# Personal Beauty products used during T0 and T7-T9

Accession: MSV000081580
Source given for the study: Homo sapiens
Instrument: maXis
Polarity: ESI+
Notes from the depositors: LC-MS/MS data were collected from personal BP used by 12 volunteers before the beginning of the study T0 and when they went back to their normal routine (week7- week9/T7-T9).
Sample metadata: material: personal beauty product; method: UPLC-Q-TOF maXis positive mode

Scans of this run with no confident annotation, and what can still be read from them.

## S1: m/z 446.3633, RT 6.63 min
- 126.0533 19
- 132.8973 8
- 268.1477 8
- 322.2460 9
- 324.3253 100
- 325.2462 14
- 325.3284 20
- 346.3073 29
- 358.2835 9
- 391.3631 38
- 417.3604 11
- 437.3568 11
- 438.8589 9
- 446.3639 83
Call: Tentative composition C28H48NO3+.
Assigned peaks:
446.3639: precursor
346.3073: C23H40NO+
324.3253: C21H42NO+

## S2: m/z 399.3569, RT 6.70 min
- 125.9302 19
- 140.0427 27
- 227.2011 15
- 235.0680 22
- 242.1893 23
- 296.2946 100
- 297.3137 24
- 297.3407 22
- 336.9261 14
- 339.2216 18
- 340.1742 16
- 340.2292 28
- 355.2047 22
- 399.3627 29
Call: Tentative composition C23H47N2O3+. Some main peaks are unassigned, so the spectrum may be mixed.

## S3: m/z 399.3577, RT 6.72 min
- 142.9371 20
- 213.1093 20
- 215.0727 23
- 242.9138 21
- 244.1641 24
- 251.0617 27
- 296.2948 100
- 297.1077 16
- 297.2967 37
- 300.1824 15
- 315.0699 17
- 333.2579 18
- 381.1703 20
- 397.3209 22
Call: Tentative composition C23H47N2O3+. Some main peaks are unassigned, so the spectrum may be mixed.

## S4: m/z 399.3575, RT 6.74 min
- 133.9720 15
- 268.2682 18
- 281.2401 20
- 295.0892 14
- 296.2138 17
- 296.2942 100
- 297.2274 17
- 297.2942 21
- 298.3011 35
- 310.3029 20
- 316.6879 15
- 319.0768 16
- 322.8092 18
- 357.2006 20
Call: Tentative composition C23H47N2O3+. Some main peaks are unassigned, so the spectrum may be mixed.

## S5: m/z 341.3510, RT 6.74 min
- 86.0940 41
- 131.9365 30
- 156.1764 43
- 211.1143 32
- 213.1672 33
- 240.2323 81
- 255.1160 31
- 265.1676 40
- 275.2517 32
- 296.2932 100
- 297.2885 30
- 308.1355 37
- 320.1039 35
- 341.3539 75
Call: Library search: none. Formula: undetermined. Losses from the precursor: C2H7N to 296.2932.

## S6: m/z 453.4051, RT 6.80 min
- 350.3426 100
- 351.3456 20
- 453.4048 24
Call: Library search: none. Tentative formulas, best first: C27H53N2O3+ 0.26.

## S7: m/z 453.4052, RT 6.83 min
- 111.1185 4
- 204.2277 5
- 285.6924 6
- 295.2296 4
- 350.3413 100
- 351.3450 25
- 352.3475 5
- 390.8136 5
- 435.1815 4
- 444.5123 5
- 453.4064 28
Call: Tentative composition C27H53N2O3+.
Assigned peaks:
453.4064: precursor
350.3413: C23H44NO+

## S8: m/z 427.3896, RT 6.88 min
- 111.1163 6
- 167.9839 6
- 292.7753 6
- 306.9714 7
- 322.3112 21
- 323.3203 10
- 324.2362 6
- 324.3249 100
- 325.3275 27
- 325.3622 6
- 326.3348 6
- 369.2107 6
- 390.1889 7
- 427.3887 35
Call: Tentative composition C25H51N2O3+.
Assigned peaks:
427.3887: precursor
324.3249: C21H42NO+
322.3112: C21H40NO+
111.1163: C8H15+
Chance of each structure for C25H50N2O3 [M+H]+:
carboxymethyl-dimethyl-[3-(octadecanoylamino)propyl]azanium, CCCCCCCCCCCCCCCCCC(=O)NCCC[N+](C)(C)CC(=O)[O-] (32%)
CC(C)CCCCCCCCCCCCCCC(=O)NCCC[N+](C)(C)CC(=O)[O-] (3%)
none of these (65%)

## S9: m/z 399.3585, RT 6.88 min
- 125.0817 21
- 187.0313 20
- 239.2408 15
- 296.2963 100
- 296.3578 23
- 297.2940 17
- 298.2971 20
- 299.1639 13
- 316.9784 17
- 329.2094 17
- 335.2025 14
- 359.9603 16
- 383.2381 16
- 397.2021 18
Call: Tentative composition C23H47N2O3+. Some main peaks are unassigned, so the spectrum may be mixed.

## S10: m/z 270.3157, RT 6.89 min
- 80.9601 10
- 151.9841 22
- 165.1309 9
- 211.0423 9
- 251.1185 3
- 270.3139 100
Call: Tentative composition C18H40N+.

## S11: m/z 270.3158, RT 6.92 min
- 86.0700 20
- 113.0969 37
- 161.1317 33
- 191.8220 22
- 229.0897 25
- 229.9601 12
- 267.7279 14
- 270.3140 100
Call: Tentative composition C18H40N+. Some main peaks are unassigned, so the spectrum may be mixed.

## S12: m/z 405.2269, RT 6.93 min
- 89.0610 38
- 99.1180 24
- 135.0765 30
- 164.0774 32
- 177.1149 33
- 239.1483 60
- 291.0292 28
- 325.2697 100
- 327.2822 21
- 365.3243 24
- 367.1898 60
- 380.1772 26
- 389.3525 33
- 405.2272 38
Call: Tentative composition C18H38NaO6S+. This ion alone may not settle the call.

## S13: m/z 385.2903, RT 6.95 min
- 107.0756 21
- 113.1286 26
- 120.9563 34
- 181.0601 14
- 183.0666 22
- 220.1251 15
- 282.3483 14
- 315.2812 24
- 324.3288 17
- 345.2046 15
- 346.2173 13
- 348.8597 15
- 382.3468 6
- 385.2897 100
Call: Tentative composition C20H42NaO5+. This ion alone may not settle the call. Some main peaks are unassigned, so the spectrum may be mixed.

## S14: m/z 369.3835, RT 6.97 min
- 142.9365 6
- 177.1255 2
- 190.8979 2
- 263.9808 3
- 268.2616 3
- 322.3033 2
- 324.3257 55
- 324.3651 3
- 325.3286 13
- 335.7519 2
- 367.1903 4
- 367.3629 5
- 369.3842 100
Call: Tentative composition C23H49N2O+.
Assigned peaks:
369.3842: precursor
324.3651: C22H46N+ (CH3NO lost)
324.3257: C21H42NO+ (C2H7N lost)
268.2616: C17H34NO+
Chance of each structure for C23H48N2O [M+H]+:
Stearamidopropyl dimethylamine, CCCCCCCCCCCCCCCCCC(=O)NCCCN(C)C (31%)
N-[3-(dimethylamino)propyl]-16-methylheptadecanamide, CC(C)CCCCCCCCCCCCCCC(=O)NCCCN(C)C (15%)
N-[1-(dimethylamino)propan-2-yl]octadecanamide, CCCCCCCCCCCCCCCCCC(=O)NC(C)CN(C)C (3%)
none of these (51%)

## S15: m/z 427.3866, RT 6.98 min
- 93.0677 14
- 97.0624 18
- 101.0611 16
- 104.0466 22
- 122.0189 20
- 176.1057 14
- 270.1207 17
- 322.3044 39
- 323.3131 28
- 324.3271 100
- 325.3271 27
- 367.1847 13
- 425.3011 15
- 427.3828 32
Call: Tentative composition C25H51N2O3+. A better scan would help confirm this.

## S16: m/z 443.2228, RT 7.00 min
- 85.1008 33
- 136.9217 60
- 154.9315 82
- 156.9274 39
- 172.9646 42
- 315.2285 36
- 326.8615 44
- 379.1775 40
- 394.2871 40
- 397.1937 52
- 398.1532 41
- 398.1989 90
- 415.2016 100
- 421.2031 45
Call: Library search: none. Formula: undetermined. Losses from the precursor: CH3NO to 398.1989.

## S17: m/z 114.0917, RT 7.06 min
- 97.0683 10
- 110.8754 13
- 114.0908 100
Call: Composition C6H12NO+; not identified further. A better scan would help confirm this.

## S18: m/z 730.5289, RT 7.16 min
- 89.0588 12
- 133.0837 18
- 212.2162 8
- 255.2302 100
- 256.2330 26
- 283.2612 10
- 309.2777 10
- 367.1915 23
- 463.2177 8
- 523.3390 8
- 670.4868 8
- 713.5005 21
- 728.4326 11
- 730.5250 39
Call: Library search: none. Formula: undetermined. Losses from the precursor: NH3 to 713.5005.

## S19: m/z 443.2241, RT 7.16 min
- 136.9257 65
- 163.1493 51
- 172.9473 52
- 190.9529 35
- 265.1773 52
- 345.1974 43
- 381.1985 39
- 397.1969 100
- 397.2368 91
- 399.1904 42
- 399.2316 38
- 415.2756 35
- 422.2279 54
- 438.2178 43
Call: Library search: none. Formula: undetermined. Losses from the precursor: CO2 to 399.2316.

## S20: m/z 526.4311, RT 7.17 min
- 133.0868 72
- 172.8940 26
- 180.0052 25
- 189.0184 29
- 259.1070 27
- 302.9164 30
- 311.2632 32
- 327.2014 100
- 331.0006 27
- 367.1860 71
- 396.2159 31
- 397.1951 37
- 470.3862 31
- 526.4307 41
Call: Tentative composition C27H60NO8+. A better scan would help confirm this.

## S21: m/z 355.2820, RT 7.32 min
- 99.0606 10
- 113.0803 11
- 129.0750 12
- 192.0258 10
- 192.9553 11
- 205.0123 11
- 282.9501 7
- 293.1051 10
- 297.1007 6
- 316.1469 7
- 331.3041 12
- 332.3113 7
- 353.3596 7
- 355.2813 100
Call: Tentative composition C21H39O4+. A better scan would help confirm this.

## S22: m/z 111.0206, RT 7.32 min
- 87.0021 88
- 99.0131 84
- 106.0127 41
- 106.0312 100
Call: Tentative composition C2H8O3P+. Some main peaks are unassigned, so the spectrum may be mixed.

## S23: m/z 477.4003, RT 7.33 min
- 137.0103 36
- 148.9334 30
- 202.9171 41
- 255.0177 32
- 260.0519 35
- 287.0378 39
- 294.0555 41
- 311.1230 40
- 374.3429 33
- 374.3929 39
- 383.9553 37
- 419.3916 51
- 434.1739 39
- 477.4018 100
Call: Tentative composition C27H54N2NaO3+. This ion alone may not settle the call. Some main peaks are unassigned, so the spectrum may be mixed.

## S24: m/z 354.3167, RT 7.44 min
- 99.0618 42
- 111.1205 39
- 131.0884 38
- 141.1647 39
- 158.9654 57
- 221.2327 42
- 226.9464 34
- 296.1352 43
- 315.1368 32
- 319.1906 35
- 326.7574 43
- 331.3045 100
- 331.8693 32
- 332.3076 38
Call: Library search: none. Formula: undetermined.

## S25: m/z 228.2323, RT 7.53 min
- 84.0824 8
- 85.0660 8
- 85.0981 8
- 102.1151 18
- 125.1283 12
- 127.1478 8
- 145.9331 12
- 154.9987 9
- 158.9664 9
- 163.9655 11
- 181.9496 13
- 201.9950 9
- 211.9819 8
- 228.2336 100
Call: Tentative composition C14H30NO+.

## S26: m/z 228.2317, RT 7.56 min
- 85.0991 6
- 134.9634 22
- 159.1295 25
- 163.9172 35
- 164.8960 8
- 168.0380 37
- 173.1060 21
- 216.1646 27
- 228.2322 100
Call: Tentative composition C14H30NO+. A better scan would help confirm this. Some main peaks are unassigned, so the spectrum may be mixed.

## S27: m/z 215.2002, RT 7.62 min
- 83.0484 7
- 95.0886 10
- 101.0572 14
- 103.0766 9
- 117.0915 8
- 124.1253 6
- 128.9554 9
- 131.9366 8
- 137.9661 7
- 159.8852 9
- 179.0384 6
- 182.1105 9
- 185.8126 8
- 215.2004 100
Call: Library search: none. Formula: undetermined.

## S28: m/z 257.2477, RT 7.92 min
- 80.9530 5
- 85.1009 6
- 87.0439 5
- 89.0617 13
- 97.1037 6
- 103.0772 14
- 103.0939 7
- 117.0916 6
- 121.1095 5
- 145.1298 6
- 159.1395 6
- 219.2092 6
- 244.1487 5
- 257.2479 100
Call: Composition C16H33O2+; not identified further.

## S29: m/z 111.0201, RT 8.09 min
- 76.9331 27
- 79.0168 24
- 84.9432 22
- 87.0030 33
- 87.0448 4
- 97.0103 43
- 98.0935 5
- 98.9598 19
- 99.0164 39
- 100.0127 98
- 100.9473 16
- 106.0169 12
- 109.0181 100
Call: Tentative composition C2H8O3P+. A better scan would help confirm this. Some main peaks are unassigned, so the spectrum may be mixed.
